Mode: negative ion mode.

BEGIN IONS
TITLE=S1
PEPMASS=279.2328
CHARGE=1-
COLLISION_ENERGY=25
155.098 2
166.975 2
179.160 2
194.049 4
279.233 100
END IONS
The ion is C18H31O2-. Possibly formed in the source. Retention time: 1093 s.

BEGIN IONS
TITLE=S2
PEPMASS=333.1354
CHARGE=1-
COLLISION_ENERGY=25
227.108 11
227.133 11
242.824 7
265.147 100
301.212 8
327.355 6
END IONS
Likely Dodecyl sulfate, CCCCCCCCCCCCOS(=O)(=O)O or a close isomer (C12H26O4S, [M-H+HCOONa]-). Another ion of the same compound would help confirm this. Retention time: 1094 s.
Annotated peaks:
  265.147: C12H25O4S- (CHNaO2 lost)
  227.108: C10H20NaO2S- (C3H6O4 lost)

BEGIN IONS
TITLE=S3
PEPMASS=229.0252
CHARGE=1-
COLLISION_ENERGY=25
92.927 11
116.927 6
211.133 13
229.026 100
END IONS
Likely inorganic or metal-containing ion. This scan alone may not settle the call. The spectrum may be mixed. Retention time: 1091 s.

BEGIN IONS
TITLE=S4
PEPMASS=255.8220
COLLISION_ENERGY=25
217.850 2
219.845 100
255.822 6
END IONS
Likely inorganic or metal-containing ion. This scan alone may not settle the call. Retention time: 1088 s.

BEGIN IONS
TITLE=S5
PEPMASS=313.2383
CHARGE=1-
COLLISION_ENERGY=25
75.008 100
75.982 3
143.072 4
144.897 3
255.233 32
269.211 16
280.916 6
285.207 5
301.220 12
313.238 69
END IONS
Likely formula C18H34O4 ([M-H]-, ion C18H33O4-). Retention time: 1092 s.

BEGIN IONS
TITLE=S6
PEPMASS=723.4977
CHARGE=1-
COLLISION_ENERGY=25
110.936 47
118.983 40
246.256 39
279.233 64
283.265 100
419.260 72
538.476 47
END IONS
Likely the lipid PA 38:4 (C41H73O8P, [M-H]-). Retention time: 1093 s.
Annotated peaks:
  538.476: C37H62O2-•
  283.265: C18H35O2-
  279.233: C18H31O2-

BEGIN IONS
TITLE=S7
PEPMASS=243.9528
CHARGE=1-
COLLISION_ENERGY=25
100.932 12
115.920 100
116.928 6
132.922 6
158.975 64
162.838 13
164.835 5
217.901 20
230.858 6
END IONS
Likely inorganic or metal-containing ion. Retention time: 1085 s.

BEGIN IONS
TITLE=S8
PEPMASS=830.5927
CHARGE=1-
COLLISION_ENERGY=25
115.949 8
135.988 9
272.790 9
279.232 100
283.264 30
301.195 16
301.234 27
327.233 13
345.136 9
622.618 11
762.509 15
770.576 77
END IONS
Likely formula C44H84NO8P ([M+HCOO]-, ion C45H85NO10P-). Likely class: Glycerophospholipids. Retention time: 1088 s.
Annotated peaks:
  327.233: C22H31O2-
  301.195: C23H25-
  283.264: C18H35O2-
  279.232: C18H31O2-
  135.988: C2H2NO6-

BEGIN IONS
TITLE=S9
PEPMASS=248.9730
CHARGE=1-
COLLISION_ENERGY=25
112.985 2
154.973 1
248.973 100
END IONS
Likely inorganic or metal-containing ion. This scan alone may not settle the call. Retention time: 1092 s.

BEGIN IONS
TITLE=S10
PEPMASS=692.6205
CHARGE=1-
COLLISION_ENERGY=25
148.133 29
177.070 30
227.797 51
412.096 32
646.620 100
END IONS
Best ion formula, uncertain: C43H82NO5-. Retention time: 1092 s.

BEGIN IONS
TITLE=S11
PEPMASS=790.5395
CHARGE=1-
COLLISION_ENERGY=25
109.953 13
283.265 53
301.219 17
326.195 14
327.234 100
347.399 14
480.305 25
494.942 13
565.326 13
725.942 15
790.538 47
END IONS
The ion is C45H77NO8P-. Retention time: 1090 s.

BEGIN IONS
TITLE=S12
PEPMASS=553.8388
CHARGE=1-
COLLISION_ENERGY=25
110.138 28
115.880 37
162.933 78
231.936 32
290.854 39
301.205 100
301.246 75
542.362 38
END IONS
Likely inorganic or metal-containing ion. This scan alone may not settle the call. Retention time: 1087 s.

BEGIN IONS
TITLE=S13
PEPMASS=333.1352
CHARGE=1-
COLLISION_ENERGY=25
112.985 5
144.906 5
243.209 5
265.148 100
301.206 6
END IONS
Tentatively Dodecyl sulfate, CCCCCCCCCCCCOS(=O)(=O)O or a related isomer (C12H26O4S, [M-H+HCOONa]-). Another ion of the same compound would help confirm this. Retention time: 1085 s.
Annotated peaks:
  265.148: C12H25O4S- (CHNaO2 lost)
  112.985: C2H2NaO4-

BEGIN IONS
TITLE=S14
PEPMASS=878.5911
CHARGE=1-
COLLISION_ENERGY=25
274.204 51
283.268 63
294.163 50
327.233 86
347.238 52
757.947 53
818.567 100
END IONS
Best ion formula, uncertain: C49H85NO10P-. Retention time: 1091 s.

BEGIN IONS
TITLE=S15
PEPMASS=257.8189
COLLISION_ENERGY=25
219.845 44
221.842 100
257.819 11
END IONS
Likely inorganic or metal-containing ion. Retention time: 1093 s.

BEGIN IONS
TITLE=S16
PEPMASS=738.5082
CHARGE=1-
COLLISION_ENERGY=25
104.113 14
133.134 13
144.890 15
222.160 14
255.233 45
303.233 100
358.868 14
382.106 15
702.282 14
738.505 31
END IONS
Likely the lipid PE 36:4 (C41H74NO8P, [M-H]-). Retention time: 1090 s.
Annotated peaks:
  738.505: C41H73NO8P- (precursor)
  382.106: C17H21NO7P-
  303.233: C20H31O2-
  255.233: C16H31O2-

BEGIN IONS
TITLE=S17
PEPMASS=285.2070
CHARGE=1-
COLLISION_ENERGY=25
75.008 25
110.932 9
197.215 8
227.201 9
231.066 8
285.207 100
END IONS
The ion is C16H29O4-. This scan alone may not settle the call. Retention time: 1091 s.
Annotated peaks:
  285.207: C16H29O4- (precursor)
  227.201: C14H27O2- (C2H2O2 lost)
  75.008: C2H3O3-
Ranked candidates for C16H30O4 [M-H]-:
  2-tetradecanoyloxyacetic acid, CCCCCCCCCCCCCC(=O)OCC(=O)O 0.28
  not listed 0.72

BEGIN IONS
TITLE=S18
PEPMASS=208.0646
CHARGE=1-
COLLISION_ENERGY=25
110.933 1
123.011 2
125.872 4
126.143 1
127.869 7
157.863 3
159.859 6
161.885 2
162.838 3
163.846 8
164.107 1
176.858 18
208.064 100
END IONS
Likely inorganic or metal-containing ion. Retention time: 1093 s.

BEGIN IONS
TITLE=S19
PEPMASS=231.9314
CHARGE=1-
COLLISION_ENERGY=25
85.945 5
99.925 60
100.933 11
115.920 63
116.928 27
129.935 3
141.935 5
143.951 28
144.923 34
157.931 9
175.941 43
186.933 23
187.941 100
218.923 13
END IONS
Likely inorganic or metal-containing ion. Retention time: 1090 s.

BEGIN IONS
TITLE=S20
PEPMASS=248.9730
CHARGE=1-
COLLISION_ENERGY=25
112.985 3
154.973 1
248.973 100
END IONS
Likely inorganic or metal-containing ion. This scan alone may not settle the call. Retention time: 1085 s.

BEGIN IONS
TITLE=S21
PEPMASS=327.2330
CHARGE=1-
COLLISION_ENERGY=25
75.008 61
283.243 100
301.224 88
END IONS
Best ion formula, uncertain: C22H31O2-. Possibly formed in the source. Retention time: 1089 s.

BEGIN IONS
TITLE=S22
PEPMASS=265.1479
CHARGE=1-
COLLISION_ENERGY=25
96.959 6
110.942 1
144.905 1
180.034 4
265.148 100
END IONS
Best ion formula, uncertain: C12H25O4S-. Retention time: 1090 s.

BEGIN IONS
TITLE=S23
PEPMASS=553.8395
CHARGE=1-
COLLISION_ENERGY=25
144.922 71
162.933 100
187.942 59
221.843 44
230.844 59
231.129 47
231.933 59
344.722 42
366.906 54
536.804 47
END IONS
Likely inorganic or metal-containing ion. Retention time: 1095 s.

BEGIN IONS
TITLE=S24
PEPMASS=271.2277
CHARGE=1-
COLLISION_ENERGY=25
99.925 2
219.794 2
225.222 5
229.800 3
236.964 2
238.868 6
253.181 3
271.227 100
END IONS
The ion is C16H31O3-. This scan alone may not settle the call. Retention time: 1093 s.

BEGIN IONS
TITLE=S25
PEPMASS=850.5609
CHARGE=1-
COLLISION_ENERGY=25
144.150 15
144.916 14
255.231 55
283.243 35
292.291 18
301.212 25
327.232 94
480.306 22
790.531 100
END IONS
Best ion formula, uncertain: C47H81NO10P-. Another ion of the same compound would help confirm this. Retention time: 1087 s.

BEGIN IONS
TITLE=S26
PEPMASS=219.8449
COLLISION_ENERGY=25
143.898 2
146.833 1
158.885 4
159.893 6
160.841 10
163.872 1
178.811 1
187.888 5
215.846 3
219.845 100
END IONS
Likely inorganic or metal-containing ion. Retention time: 1094 s.

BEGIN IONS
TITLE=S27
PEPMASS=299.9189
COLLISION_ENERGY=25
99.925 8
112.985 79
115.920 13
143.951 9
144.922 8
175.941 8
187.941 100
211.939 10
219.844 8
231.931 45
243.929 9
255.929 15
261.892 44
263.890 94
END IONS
Likely inorganic or metal-containing ion. Retention time: 1089 s.

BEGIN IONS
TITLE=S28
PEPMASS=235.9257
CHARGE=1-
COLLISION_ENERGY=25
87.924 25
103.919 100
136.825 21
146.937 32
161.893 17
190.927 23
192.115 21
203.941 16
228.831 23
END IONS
Likely inorganic or metal-containing ion. The spectrum may be mixed. Retention time: 1094 s.

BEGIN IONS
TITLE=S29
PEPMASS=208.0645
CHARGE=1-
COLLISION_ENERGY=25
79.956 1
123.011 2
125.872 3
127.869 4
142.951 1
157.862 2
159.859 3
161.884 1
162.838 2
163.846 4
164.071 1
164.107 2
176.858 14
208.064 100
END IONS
Likely inorganic or metal-containing ion. Retention time: 1086 s.

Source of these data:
Source: Mus musculus
Acquired on: Thermo Q Exactive Plus Orbitrap
Study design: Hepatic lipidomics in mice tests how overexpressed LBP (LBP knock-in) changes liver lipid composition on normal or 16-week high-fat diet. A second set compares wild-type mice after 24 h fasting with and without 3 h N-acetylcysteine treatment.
Run details: time: 3 h NAC; material: liver; treatment: 24 h fasting then N-acetylcysteine; method: negative mode, reversed phase C18; genotype: wild type
Study: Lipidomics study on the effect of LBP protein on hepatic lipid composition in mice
